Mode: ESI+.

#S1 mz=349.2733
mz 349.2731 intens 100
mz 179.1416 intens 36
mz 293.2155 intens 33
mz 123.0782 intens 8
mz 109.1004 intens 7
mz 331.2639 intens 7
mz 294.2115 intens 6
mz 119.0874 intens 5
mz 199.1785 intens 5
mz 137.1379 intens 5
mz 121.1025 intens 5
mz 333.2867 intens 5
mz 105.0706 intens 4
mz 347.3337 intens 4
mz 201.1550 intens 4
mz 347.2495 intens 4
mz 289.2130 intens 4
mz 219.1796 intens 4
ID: Assigned ions: 331.2639 C22H35O2+, 289.2130 C19H29O2+, 179.1416 C12H19O+, 109.1004 C8H13+, 105.0706 C8H9+. Ion C22H37O3+, likely [M+H]+ of C22H36O3; structure open. Observed at 390 s.

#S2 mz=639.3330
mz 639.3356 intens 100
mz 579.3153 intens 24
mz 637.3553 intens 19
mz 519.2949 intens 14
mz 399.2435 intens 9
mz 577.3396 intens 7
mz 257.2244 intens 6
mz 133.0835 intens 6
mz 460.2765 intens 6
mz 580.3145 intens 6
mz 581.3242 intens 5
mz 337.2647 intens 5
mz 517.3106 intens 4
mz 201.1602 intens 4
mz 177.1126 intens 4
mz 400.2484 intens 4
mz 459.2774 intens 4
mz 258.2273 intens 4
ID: Best ion formula, uncertain: C31H52NaO12+. This scan alone may not settle the call. Confidence 0.79. Observed at 391 s.

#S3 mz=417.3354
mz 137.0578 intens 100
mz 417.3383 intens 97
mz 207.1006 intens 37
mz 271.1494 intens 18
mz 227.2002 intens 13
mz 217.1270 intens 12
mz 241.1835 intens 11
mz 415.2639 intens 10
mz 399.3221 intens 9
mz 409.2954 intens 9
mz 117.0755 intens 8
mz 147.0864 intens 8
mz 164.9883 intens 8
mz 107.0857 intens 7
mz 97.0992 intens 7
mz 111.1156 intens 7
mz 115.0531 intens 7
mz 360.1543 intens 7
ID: Main product ions: 399.3221 C27H43O2+, 227.2002 C14H27O2+, 207.1006 C12H15O3+. The ion is C27H45O3+. Observed at 391 s.

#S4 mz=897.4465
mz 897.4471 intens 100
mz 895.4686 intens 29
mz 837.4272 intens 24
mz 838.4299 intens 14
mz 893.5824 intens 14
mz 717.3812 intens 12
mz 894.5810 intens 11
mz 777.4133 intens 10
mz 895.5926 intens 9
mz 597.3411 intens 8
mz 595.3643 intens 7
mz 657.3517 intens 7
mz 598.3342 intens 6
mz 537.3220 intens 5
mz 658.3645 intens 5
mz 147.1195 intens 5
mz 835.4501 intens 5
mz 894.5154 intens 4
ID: Best ion formula, uncertain: C43H70NaO18+. Another ion of the same compound would help confirm this. Confidence 0.79. Observed at 393 s.

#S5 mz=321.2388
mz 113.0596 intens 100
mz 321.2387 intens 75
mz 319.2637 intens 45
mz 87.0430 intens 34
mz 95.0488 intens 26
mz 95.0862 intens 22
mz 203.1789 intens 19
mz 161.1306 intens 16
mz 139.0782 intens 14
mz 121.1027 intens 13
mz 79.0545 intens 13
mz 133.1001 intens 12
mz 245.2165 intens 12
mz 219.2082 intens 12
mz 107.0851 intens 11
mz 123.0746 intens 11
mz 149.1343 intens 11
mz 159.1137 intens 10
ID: Best ion formula, uncertain: C18H34NaO3+. This scan alone may not settle the call. Confidence 0.75. Observed at 393 s.

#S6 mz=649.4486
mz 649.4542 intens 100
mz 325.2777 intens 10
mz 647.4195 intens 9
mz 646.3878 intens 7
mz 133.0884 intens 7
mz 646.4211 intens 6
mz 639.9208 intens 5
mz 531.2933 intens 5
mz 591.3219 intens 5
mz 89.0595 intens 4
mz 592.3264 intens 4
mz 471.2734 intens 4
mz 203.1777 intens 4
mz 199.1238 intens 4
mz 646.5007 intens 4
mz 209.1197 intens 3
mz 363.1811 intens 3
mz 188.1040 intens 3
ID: By mass alone: 89.0595 C4H9O2+. Possible markers: 89.0595 (polyethylene glycol unit). Observed at 393 s.

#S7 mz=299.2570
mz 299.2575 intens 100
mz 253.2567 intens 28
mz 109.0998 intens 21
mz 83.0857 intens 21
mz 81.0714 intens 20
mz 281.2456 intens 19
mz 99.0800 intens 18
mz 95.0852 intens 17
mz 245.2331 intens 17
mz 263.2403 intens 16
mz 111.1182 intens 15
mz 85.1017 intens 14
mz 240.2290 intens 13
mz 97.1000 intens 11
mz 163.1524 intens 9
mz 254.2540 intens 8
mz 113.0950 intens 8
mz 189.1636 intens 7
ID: Main product ions: 109.0998 C8H13+, 83.0857 C6H11+. The ion is C18H35O3+. Observed at 393 s.

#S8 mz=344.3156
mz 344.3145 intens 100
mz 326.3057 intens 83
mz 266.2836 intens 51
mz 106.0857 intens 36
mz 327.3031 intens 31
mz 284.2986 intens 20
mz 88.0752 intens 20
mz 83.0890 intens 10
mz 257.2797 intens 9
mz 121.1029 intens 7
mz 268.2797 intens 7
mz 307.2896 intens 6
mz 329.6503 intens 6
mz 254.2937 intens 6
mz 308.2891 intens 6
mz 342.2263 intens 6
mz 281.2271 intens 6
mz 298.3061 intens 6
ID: Peaks explained: 326.3057 C20H40NO2+, 266.2836 C18H36N+, 106.0857 C4H12NO2+. A weak lead: Cer 20:0;O2, C20H41NO3, [M+H]+. Confidence 0.58. Observed at 394 s.

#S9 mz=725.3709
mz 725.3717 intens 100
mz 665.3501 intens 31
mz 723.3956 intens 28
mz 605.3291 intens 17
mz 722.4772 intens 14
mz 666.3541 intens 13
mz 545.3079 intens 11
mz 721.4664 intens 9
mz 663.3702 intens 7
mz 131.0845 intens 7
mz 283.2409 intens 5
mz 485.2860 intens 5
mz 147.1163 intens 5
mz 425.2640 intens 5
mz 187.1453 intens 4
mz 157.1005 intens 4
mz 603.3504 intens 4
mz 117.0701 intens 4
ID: Best ion formula, uncertain: C35H58NaO14+. This scan alone may not settle the call. Confidence 0.79. Observed at 394 s.

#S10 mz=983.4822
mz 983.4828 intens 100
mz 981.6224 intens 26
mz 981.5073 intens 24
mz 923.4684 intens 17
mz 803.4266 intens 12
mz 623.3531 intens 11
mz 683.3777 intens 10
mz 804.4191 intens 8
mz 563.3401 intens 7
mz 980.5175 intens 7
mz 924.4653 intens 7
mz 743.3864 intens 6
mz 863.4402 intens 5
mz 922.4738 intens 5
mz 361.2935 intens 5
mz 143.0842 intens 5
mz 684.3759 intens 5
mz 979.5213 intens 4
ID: Best ion formula, uncertain: C47H76NaO20+. This scan alone may not settle the call. Confidence 0.81. Observed at 395 s.

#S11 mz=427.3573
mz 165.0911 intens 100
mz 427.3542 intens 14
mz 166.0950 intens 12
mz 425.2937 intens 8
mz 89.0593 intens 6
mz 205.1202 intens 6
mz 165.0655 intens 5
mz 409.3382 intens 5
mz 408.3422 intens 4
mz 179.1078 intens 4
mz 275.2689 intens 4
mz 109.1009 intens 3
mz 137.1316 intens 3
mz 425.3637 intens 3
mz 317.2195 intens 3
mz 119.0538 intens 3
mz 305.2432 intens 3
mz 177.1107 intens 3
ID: Ion C29H47O2+, likely [M+H]+ of C29H46O2; structure open. Likely class: Prenol lipids. Confidence 0.74. Observed at 396 s.
Chance of each structure for C29H46O2 [M+H]+: CC(C)=CCCC(C)=CCCC(C)CCCC1(C)CCc2c(C)c(O)c(C)c(C)c2O1: 16% | other: 84%

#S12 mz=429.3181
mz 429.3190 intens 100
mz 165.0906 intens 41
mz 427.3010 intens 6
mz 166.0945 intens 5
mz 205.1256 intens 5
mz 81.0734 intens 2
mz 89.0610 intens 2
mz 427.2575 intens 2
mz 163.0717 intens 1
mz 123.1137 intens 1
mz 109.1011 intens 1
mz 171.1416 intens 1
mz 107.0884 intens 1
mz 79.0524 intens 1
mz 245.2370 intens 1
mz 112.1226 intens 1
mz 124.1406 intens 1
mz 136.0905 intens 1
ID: Best ion formula, uncertain: C24H45O6+. This scan alone may not settle the call. Confidence 0.82. Observed at 397 s.

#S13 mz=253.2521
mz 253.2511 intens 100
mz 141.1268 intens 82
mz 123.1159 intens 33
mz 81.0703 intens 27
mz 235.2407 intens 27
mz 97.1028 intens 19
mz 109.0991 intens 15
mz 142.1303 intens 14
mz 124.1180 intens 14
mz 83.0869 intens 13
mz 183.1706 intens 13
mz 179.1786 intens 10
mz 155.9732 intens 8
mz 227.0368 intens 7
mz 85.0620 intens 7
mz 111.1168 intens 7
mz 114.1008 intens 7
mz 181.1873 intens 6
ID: Ion C17H33O+, likely [M+H]+ of C17H32O; structure open. This scan alone may not settle the call. Confidence 0.76. Observed at 398 s.
Chance of each structure for C17H32O [M+H]+: 4-(4-pentylcyclohexyl)cyclohexan-1-ol, CCCCCC1CCC(C2CCC(O)CC2)CC1: 16% | 9-Cycloheptadecen-1-ol, OC1CCCCCCCC=CCCCCCCC1: 9% | CC1CCC(C2(O)CC(C)CCC2C(C)C)CC1: 3% | other: 72%

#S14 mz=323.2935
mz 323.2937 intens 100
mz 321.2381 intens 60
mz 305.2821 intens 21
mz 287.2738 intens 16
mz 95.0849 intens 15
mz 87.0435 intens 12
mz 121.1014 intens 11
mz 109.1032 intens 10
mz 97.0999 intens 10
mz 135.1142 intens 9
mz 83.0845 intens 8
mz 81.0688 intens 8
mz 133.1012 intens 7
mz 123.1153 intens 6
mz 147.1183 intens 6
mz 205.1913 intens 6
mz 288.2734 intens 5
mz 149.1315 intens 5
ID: The ion is C21H39O2+. This scan alone may not settle the call. Confidence 0.94. Observed at 399 s.

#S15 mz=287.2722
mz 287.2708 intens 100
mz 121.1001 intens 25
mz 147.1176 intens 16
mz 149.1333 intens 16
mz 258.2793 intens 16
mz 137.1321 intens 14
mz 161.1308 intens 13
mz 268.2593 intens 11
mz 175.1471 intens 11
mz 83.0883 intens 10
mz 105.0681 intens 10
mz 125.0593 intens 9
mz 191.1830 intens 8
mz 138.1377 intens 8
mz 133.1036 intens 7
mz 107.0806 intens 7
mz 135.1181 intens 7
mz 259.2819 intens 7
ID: Peaks explained: 175.1471 C13H19+, 161.1308 C12H17+, 147.1176 C11H15+, 137.1321 C10H17+, 121.1001 C9H13+. Best ion formula, uncertain: C21H35+. Observed at 400 s.

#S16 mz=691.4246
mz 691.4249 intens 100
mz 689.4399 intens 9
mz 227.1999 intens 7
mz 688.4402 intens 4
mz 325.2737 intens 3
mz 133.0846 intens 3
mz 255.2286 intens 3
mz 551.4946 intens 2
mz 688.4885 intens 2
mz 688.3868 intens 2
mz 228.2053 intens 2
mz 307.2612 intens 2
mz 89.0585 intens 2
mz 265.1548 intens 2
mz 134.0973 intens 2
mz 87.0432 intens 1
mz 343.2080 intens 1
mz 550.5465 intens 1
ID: Best ion formula, uncertain: C33H64NaO13+. Another ion of the same compound would help confirm this. Observed at 400 s.

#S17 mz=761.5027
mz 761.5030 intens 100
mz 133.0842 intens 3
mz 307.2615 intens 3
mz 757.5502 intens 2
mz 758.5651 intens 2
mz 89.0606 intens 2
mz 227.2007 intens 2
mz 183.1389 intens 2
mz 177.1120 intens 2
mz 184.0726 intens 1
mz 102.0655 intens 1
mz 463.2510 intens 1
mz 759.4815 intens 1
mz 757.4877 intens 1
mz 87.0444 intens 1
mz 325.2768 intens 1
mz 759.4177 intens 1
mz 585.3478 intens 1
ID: By mass alone: 89.0606 C4H9O2+, 87.0444 C4H7O2+. Possible markers: 89.0606 (polyethylene glycol unit). Observed at 400 s.

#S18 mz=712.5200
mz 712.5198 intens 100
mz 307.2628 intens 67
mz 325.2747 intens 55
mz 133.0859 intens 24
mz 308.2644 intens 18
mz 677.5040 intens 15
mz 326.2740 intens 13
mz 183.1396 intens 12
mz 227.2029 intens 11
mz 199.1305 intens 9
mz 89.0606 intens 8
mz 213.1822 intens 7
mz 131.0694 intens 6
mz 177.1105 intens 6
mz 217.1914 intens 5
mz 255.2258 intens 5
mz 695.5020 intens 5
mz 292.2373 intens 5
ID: Main product ions: 307.2628 C20H35O2+, 133.0859 C6H13O3+, 89.0606 C4H9O2+. Best ion formula, uncertain: C36H74NO12+. Confidence 0.74. Observed at 401 s.

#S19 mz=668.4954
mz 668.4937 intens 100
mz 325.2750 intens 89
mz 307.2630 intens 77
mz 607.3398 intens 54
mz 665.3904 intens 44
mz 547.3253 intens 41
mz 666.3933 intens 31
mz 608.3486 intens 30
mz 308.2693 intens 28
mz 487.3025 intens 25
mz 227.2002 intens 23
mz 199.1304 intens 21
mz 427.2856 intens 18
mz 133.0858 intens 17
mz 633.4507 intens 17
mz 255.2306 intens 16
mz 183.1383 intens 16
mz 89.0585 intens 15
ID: Best ion formula, uncertain: C34H70NO11+. This spectrum alone may not be enough to confirm it. Confidence 0.70. Observed at 402 s.

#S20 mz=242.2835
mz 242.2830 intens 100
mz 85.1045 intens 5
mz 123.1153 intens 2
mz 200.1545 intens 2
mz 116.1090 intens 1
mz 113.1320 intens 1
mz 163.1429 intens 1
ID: The ion is C16H36N+. Observed at 403 s.

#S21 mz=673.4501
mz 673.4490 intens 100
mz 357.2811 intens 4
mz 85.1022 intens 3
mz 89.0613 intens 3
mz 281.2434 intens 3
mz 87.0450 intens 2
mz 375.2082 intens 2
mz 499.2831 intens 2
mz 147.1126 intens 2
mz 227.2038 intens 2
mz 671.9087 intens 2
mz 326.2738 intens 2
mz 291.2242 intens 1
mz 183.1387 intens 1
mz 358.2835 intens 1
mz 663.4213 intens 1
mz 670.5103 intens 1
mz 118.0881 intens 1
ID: Best ion formula, uncertain: C36H65O11+. This scan alone may not settle the call. Observed at 403 s.

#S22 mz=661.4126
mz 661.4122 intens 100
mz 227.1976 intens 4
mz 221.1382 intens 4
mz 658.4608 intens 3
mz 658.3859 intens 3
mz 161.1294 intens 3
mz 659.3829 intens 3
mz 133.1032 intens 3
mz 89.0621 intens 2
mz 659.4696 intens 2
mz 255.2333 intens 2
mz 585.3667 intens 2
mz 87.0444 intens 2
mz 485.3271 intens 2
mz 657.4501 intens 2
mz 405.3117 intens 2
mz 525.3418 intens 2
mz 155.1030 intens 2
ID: Best ion formula, uncertain: C34H61O12+. This scan alone may not settle the call. Observed at 404 s.

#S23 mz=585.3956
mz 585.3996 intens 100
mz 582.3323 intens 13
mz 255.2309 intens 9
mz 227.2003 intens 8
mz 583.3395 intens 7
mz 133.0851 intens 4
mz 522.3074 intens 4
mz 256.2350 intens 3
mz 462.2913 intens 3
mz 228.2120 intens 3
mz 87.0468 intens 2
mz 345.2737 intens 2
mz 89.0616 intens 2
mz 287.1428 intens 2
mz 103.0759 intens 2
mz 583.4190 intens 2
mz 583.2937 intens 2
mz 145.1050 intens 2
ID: Best ion formula, uncertain: C30H58NaO9+. This spectrum alone may not be enough to confirm it. Observed at 404 s.

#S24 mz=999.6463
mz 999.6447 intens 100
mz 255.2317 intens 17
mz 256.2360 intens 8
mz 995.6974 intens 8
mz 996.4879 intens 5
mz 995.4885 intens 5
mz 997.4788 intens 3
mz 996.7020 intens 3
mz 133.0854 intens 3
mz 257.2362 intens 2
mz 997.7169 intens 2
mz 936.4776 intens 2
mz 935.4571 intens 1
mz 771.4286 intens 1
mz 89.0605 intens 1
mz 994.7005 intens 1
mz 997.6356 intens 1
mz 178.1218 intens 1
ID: Best ion formula, uncertain: C48H96NaO19+. Another ion of the same compound would help confirm this. Observed at 405 s.

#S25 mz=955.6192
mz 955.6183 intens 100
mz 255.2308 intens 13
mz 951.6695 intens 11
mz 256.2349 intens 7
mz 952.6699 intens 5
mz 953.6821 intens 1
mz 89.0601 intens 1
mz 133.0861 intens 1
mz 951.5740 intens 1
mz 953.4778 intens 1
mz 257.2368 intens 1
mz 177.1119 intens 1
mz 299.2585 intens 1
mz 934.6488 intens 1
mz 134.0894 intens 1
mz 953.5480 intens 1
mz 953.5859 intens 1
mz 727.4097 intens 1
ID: The ion is C46H92NaO18+. Another ion of the same compound would help confirm this. Observed at 405 s.

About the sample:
Organism: Homo sapiens
Acquired on: maXis
Study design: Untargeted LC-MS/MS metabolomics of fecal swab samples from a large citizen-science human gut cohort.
Clinical group: unhealthy (not otherwise specified)
Material: feces
Extract: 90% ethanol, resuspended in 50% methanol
Dataset: AmericanGut3K dataset
MassIVE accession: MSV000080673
